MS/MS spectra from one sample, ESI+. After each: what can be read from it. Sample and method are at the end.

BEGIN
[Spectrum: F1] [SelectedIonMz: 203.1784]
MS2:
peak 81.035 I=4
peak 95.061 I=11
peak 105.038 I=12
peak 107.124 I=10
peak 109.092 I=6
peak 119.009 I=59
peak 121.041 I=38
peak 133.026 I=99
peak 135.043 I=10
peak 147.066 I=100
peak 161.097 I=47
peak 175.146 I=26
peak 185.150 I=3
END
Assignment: Composition C15H23+; not identified further. A better scan would help confirm this. Much of the strong signal is not assigned to this ion. RT = 21.8 min

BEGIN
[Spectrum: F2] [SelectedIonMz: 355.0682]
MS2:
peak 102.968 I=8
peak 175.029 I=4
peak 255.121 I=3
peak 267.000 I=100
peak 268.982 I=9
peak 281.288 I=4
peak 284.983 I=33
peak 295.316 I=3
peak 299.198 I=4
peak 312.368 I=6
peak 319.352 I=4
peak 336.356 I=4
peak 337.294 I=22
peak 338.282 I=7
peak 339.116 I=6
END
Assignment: Reads as siloxane background ion. A better scan would help confirm this. Confidence 0.93. RT = 21.8 min

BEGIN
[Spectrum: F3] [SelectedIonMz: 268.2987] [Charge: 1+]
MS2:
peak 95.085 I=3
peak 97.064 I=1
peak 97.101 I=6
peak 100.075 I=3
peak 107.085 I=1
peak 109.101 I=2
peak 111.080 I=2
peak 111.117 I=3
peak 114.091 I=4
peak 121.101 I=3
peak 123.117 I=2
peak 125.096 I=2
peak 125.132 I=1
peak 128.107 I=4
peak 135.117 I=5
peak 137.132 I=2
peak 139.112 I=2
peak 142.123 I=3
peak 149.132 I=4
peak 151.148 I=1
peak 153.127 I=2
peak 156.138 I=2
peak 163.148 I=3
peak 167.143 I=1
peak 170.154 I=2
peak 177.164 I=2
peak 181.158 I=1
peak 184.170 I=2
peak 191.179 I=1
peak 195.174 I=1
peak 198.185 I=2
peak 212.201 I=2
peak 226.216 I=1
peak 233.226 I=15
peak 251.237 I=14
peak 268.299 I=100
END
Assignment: Best ion formula, uncertain: C18H38N+. A better scan would help confirm this. RT = 21.9 min

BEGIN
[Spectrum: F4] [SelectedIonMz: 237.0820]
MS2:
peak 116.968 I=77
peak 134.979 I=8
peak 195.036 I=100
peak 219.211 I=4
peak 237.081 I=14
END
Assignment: Probably not a sample metabolite as such: calcium adduct ion, CaC8H21O3S+. Confidence 0.93. RT = 21.9 min

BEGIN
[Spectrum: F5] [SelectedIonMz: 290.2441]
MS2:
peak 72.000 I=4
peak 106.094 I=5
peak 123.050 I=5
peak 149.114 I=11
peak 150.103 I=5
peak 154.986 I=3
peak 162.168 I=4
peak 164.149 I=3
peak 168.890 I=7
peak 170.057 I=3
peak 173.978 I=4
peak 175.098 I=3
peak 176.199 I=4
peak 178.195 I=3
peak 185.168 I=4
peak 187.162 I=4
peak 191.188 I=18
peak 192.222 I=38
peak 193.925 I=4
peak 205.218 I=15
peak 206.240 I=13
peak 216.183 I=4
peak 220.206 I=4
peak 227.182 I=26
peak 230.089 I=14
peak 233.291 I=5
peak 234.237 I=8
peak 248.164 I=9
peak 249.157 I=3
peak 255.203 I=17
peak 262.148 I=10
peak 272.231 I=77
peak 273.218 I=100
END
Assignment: Composition C17H33NNaO+; not identified further. Another ion of the same compound would help confirm this. RT = 22.1 min

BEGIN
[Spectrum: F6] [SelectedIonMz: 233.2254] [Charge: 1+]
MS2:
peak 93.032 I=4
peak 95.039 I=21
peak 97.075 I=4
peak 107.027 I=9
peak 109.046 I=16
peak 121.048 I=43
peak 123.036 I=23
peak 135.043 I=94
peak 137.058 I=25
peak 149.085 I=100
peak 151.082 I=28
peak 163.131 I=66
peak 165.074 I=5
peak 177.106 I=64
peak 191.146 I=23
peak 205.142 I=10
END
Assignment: Composition C17H29+; not identified further. A better scan would help confirm this. Much of the strong signal is not assigned to this ion. RT = 22.2 min

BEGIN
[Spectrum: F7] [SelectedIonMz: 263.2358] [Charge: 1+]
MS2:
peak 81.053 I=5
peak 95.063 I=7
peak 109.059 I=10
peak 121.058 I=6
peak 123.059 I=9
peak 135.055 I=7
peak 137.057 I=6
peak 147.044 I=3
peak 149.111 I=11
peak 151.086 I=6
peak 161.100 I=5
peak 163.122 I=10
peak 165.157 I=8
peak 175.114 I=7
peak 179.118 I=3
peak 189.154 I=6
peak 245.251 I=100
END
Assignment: Composition C18H31O+; not identified further. A better scan would help confirm this. Much of the strong signal is not assigned to this ion. RT = 22.3 min

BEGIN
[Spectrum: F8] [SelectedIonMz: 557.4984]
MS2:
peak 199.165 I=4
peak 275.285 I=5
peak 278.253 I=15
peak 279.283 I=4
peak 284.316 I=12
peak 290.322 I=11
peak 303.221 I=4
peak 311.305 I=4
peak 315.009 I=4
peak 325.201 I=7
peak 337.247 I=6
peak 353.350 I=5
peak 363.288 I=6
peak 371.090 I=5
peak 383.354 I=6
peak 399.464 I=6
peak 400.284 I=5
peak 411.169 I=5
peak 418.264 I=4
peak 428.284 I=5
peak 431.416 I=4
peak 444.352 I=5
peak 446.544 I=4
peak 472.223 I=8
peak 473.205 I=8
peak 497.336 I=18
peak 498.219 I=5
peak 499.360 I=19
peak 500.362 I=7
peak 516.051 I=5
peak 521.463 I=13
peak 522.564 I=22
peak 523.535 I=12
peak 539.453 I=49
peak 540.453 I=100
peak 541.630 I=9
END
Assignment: Best ion formula, uncertain: C34H66N2NaO2+. Another ion of the same compound would help confirm this. Much of the strong signal is not assigned to this ion. RT = 22.4 min

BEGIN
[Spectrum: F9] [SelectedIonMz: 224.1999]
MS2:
peak 95.085 I=3 [C7H11+]
peak 97.101 I=1
peak 100.075 I=1
peak 107.085 I=1
peak 109.101 I=6 [C8H13+]
peak 111.080 I=1
peak 114.091 I=2 [C6H12NO+]
peak 121.101 I=1 [C9H13+]
peak 123.117 I=4 [C9H15+]
peak 125.096 I=1
peak 128.107 I=4 [C7H14NO+ (C7H12 lost)]
peak 133.101 I=2
peak 135.117 I=1
peak 142.123 I=3 [C8H16NO+ (C6H10 lost)]
peak 147.117 I=2 [C11H15+ (C3H11NO lost)]
peak 149.132 I=1 [C11H17+ (C3H9NO lost)]
peak 161.132 I=1
peak 163.148 I=1 [C12H19+ (C2H7NO lost)]
peak 165.163 I=3 [C12H21+ (C2H5NO lost)]
peak 189.164 I=30 [C14H21+ (H2O + NH3 lost)]
peak 207.174 I=34 [C14H23O+ (NH3 lost)]
peak 224.201 I=100 [C14H26NO+ precursor]
END
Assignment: Tentatively the lipid FA 14:2 amide (C14H25NO, [M+H]+). Confidence 0.75. RT = 22.4 min

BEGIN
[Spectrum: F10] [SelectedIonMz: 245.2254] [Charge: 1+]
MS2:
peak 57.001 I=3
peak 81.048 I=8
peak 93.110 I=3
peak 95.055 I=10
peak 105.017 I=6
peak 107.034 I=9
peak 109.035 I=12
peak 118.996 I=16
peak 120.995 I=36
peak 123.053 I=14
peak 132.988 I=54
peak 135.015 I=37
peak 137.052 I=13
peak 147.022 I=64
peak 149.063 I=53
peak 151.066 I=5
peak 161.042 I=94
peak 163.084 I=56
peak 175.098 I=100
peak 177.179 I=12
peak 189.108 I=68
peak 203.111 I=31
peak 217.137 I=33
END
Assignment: Composition C18H29+; not identified further. May be an in-source fragment. Much of the strong signal is not assigned to this ion. RT = 22.5 min

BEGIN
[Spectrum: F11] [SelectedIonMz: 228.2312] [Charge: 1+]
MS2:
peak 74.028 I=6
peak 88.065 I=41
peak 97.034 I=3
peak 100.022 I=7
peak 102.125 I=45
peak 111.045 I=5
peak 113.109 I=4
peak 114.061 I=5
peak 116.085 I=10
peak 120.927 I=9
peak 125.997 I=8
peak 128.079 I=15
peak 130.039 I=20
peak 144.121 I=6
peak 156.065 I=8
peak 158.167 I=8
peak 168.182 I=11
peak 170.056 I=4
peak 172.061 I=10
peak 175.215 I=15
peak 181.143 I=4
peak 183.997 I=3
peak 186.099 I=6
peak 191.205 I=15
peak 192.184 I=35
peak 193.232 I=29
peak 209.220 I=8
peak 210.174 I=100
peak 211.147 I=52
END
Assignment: Best ion formula, uncertain: C14H30NO+. Much of the strong signal is not assigned to this ion. RT = 22.5 min

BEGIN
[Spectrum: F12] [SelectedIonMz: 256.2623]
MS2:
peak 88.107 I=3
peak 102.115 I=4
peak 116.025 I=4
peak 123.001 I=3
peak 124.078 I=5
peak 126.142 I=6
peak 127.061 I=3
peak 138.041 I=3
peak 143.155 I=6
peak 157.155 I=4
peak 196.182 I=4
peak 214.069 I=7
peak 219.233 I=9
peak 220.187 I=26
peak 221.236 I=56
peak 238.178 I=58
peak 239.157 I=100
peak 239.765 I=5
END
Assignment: Best ion formula, uncertain: C16H34NO+. A better scan would help confirm this. Much of the strong signal is not assigned to this ion. RT = 22.5 min

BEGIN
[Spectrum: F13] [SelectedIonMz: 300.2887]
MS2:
peak 95.085 I=4 [C7H11+]
peak 97.101 I=1
peak 109.101 I=3 [C8H13+]
peak 123.117 I=2 [C9H15+]
peak 239.237 I=4 [C16H31O+ (C2H7NO lost)]
peak 254.284 I=2 [C17H36N+ (CH2O2 lost)]
peak 270.279 I=11 [C17H36NO+ (CH2O lost)]
peak 282.279 I=22 [C18H36NO+ (H2O lost)]
peak 283.263 I=37 [C18H35O2+ (NH3 lost)]
peak 300.289 I=100 [C18H38NO2+ precursor]
END
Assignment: Likely Palmitoylethanolamide, CCCCCCCCCCCCCCCC(=O)NCCO or a close isomer (C18H37NO2, [M+H]+). Likely class: Organonitrogen compounds. Confidence 0.73. RT = 22.6 min.
Ranked candidates for C18H37NO2 [M+H]+: Palmitoylethanolamide, CCCCCCCCCCCCCCCC(=O)NCCO: 73%; 2-aminoethyl hexadecanoate, CCCCCCCCCCCCCCCC(=O)OCCN: 4%; other: 23%

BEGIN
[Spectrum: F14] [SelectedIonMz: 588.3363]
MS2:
peak 151.916 I=8
peak 241.081 I=8 [C10H13N2O5+]
peak 370.197 I=100 [C20H29NNaO4+]
END
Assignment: Likely CC(C)(C)c1cc(Cn2c(=O)[nH]c(=O)n(Cc3cc(C(C)(C)C)c(O)c(C(C)(C)C)c3)c2=O)cc(C(C)(C)C)c1O (C33H47N3O5, [M+Na]+). Likely class: Benzene and substituted derivatives. A better scan would help confirm this. Confidence 0.71. RT = 22.6 min.
Ranked candidates for C33H47N3O5 [M+Na]+: CC(C)(C)c1cc(Cn2c(=O)[nH]c(=O)n(Cc3cc(C(C)(C)C)c(O)c(C(C)(C)C)c3)c2=O)cc(C(C)(C)C)c1O: 71%; other: 29%

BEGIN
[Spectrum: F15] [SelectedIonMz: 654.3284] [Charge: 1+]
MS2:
peak 393.083 I=9
peak 525.178 I=25 [C25H35O8P2+]
peak 581.241 I=100 [C29H43O8P2+ (C4H11N lost)]
peak 637.304 I=33 [C33H51O8P2+ (NH3 lost)]
END
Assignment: Best ion formula, uncertain: C33H54NO8P2+. Confidence 0.58. RT = 22.7 min.
Ranked candidates for C33H50O8P2 [M+NH4]+: CC(C)(C)c1ccc(OP2(=O)OCC3(CO2)COP(=O)(Oc2ccc(C(C)(C)C)cc2C(C)(C)C)OC3)c(C(C)(C)C)c1: 33%; other: 67%

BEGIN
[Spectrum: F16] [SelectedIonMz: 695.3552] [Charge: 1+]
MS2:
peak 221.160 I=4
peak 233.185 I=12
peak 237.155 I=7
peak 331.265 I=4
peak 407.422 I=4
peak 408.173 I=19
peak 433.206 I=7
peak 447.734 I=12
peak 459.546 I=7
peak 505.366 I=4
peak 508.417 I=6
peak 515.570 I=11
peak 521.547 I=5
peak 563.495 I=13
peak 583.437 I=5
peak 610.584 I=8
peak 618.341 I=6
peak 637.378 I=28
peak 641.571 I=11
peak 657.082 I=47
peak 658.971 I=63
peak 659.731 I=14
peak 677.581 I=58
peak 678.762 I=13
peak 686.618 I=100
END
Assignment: Best ion formula, uncertain: C35H57N2O8P2+. Another ion of the same compound would help confirm this. Much of the strong signal is not assigned to this ion. RT = 22.8 min

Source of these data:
Sample origin: Homo sapiens
MS platform: LTQ Orbitrap Velos
Study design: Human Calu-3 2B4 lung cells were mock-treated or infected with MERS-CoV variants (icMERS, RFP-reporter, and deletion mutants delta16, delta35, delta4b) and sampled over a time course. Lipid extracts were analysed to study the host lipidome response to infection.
Sample: material: Calu-3 2B4 cells; treatment: MERS-CoV delta35 mutant infection; time: 7 hours; method: lipidomics, positive mode
Title: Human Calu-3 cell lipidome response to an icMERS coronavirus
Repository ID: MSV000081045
